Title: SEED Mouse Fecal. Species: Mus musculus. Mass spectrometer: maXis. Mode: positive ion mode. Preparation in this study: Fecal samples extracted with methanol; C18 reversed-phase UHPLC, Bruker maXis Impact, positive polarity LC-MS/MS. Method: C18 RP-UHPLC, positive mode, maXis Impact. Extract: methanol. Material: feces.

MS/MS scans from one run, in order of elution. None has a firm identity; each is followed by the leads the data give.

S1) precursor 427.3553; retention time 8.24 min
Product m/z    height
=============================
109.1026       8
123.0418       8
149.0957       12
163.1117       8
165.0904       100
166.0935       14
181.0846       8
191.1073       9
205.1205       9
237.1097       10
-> Best ion formula, uncertain: C29H47O2+.
Assigned peaks: 191.1073 C12H15O2+; 165.0904 C10H13O2+; 163.1117 C11H15O+; 149.0957 C10H13O+; 109.1026 C8H13+

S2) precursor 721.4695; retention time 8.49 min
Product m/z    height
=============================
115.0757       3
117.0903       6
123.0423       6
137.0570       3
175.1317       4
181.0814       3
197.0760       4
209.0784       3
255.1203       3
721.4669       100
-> No confident formula. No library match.

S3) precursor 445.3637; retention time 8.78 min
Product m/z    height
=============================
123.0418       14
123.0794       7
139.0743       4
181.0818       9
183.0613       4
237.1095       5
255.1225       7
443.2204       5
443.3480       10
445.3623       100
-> No confident formula. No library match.

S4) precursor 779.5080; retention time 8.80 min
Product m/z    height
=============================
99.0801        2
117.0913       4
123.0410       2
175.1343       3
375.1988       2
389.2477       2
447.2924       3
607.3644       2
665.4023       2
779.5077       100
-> No confident formula. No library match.

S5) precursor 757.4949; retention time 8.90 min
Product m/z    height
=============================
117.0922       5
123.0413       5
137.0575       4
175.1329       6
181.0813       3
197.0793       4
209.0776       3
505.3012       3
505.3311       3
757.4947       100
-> Fragments with one fitting formula: 117.0922 C6H13O2+. No confident formula. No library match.

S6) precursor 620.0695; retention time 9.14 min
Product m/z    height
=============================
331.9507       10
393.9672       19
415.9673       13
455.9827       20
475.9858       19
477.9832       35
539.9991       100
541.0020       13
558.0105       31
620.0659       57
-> Likely inorganic or metal-containing ion.

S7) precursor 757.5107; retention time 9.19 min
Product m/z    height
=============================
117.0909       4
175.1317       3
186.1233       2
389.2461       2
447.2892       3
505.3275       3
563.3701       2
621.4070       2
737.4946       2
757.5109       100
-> No confident formula. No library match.

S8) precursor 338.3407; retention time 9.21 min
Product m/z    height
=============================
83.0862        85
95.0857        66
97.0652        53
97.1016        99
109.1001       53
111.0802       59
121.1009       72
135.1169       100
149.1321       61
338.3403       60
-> C22H44NO+; most likely C22H43NO as [M+H]+. No structure assigned.
Assigned peaks: 338.3403 C22H44NO+ precursor; 149.1321 C11H17+; 135.1169 C10H15+; 121.1009 C9H13+; 111.0802 C7H11O+; 97.1016 C7H13+; 97.0652 C6H9O+; 95.0857 C7H11+; 83.0862 C6H11+

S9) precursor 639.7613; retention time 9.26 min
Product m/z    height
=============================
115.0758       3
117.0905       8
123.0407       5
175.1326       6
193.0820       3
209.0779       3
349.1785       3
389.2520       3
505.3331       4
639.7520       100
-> No confident formula. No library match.

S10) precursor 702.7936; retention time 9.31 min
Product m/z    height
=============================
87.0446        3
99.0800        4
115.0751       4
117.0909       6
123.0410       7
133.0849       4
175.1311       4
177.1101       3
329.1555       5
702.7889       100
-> Fragments with one fitting formula: 87.0446 C4H7O2+. No confident formula. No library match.

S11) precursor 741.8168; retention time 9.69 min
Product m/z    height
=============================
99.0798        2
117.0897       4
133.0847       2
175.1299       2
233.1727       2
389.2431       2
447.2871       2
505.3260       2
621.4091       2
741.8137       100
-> No confident formula. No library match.

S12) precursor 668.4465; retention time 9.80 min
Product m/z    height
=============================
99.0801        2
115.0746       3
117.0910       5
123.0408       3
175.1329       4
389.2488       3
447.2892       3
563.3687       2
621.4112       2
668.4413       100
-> No confident formula. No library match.

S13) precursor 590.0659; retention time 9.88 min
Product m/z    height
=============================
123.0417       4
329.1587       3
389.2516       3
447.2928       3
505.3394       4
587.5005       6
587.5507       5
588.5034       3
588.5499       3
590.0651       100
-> Likely inorganic or metal-containing ion. This scan alone may not settle the call.

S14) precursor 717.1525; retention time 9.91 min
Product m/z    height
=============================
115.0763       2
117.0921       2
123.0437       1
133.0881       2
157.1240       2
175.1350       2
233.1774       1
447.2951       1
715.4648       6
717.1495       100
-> Fragments with one fitting formula: 157.1240 C9H17O2+, 117.0921 C6H13O2+, 115.0763 C6H11O2+. No confident formula. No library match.

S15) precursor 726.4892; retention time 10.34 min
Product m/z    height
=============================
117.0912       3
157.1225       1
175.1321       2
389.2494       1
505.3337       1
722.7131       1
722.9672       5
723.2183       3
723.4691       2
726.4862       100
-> No confident formula. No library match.

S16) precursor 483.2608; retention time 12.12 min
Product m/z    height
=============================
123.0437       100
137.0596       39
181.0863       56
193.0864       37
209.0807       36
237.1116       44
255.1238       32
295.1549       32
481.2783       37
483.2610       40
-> Ranked ion formulas (unconfirmed): C25H39O9+ 0.36. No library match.

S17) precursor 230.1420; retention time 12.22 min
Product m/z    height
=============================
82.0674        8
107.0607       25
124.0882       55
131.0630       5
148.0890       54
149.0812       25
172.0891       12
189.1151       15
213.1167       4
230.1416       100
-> Best ion formula, uncertain: C12H16N5+. This scan alone may not settle the call.

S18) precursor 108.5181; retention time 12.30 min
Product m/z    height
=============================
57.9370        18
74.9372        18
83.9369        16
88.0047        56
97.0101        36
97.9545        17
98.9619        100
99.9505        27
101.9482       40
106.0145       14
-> Likely inorganic or metal-containing ion.

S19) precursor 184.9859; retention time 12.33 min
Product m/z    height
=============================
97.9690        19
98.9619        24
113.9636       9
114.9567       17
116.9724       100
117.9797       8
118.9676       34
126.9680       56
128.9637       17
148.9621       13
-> Likely inorganic or metal-containing ion.

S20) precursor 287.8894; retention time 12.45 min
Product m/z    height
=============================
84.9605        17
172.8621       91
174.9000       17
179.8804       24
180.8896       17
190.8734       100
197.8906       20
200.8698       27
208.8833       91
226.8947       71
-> Likely inorganic or metal-containing ion.

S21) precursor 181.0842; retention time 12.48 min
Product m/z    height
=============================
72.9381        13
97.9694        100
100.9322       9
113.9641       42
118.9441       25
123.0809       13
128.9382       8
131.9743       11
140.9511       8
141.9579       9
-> Likely inorganic or metal-containing ion.
